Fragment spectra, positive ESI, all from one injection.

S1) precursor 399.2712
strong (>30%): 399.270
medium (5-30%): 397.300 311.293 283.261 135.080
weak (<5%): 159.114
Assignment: No formula scored well. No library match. Observed at 7.6 min.

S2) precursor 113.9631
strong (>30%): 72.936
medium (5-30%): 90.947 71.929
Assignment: Probably not a sample metabolite as such: iron adduct ion, FeC2H4NO+. Estimated probability 0.97. Observed at 13.3 min.

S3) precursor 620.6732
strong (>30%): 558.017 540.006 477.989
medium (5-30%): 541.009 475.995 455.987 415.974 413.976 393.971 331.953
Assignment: Reads as inorganic or metal-containing ion. Estimated probability 0.80. Observed at 4.8 min.

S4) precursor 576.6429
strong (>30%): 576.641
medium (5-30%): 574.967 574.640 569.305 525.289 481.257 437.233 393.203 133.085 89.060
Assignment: By mass alone: 89.060 C4H9O2+. Often a marker: 89.060 (polyethylene glycol unit); isomers are possible. No formula scored well. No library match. Observed at 4.7 min.

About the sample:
Organism or sample type: Homo sapiens
MS platform: maXis
Study design: Human fecal samples analysed by untargeted LC-MS metabolomics.
Preparation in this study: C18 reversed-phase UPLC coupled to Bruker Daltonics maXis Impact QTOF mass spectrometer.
Run details: material: feces; method: C18 reversed-phase UPLC, Bruker maXis Impact QTOF
Study: ONR - Human- QTOF
